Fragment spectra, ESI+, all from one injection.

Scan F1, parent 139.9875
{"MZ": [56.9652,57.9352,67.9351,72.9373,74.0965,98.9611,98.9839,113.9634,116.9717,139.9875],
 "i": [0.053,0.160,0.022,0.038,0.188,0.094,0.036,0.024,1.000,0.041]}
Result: Likely inorganic or metal-containing ion. Estimated probability 0.80. RT 6.9 min.

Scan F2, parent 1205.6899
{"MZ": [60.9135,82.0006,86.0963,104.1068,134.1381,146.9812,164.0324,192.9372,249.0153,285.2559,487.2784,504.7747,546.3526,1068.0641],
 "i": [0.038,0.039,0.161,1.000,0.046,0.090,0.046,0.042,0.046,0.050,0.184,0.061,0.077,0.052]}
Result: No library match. No formula scored well. Fragments with one fitting formula: 104.1068 C5H14NO+, 86.0963 C5H12N+. Commonly read as 104.1068 (choline), 86.0963 (leucine or isoleucine immonium), though other structures fit. RT 6.9 min.

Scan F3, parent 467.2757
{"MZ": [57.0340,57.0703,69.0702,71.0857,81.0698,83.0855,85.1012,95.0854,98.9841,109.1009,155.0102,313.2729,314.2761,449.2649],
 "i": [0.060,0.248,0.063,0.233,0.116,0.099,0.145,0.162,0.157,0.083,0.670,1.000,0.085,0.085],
 "ion": ["C3H5O+","C4H9+","C5H9+","C5H11+","C6H9+","C6H11+","C6H13+","C7H11+","H4O4P+","C8H13+","C3H8O5P+","C19H37O3+","","C22H42O7P+ (H2O lost)"]}
Result: Ion formula probably C22H44O8P+. Estimated probability 0.68. RT 6.9 min.

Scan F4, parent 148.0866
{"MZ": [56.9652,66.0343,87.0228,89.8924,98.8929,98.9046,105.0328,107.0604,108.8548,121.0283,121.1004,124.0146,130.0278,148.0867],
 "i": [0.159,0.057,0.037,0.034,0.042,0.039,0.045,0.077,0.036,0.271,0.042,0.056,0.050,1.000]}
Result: Composition C8H10N3+; not identified further. This scan alone may not settle the call. RT 6.9 min.

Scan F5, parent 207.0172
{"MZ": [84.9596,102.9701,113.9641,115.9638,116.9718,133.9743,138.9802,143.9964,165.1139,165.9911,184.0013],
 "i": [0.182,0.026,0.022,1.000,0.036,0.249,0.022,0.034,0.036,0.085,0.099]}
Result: Likely inorganic or metal-containing ion. Estimated probability 0.80. RT 6.9 min.

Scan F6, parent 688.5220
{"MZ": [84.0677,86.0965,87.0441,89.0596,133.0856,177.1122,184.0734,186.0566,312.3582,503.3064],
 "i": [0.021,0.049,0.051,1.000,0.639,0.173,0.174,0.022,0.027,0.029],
 "ion": ["","","C4H7O2+","C4H9O2+","C6H13O3+","C8H17O4+","C9H12O4+•","","",""]}
Result: Tentatively CCCCCCCCCCCCOCCOCCOCCOCCOCCOCCOCCOCCOCCOCCOCCO or a related isomer (C34H70O12, [M+NH4]+). Estimated probability 0.60. RT 6.9 min.
Chance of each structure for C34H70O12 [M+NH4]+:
0.60 CCCCCCCCCCCCOCCOCCOCCOCCOCCOCCOCCOCCOCCOCCOCCO
0.40 not listed

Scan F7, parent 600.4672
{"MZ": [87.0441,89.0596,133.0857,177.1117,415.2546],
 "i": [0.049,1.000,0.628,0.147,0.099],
 "ion": ["C4H7O2+","C4H9O2+","C6H13O3+","C8H17O4+","C18H39O10+"]}
Result: [M+NH4]+ of C30H62O10; probably Polidocanol, CCCCCCCCCCCCOCCOCCOCCOCCOCCOCCOCCOCCOCCO or a near isomer. Likely class: Organooxygen compounds. Estimated probability 0.86. RT 6.9 min.
Chance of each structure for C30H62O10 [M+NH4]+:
0.86 Polidocanol, CCCCCCCCCCCCOCCOCCOCCOCCOCCOCCOCCOCCOCCO
0.14 not listed

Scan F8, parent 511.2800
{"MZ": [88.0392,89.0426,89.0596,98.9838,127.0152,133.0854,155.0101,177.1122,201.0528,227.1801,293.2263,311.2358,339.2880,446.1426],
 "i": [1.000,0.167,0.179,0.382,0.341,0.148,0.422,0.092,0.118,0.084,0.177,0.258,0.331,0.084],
 "ion": ["","","","H4O4P+","C2H8O4P+","","C3H8O5P+","","C5H14O6P+","C17H23+","C22H29+","C22H31O+","C21H39O3+",""]}
Result: Ion formula probably C27H44O7P+. This scan alone may not settle the call. Estimated probability 0.68. RT 6.9 min.
Chance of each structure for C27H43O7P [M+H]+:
0.13 CCC=CCC=CCC=CCC=CCC=CCC=CCCC(=O)OCC(O)COP(=O)(O)OCC (in silico)
0.87 not listed

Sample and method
Sample origin: Mus musculus
Mass spectrometer: Q Exactive
Preparation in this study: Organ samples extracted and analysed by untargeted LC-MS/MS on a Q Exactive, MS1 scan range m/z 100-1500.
Sex: female
Material: lung
Title: ABX 3D Mouse Plates 22-28
Repository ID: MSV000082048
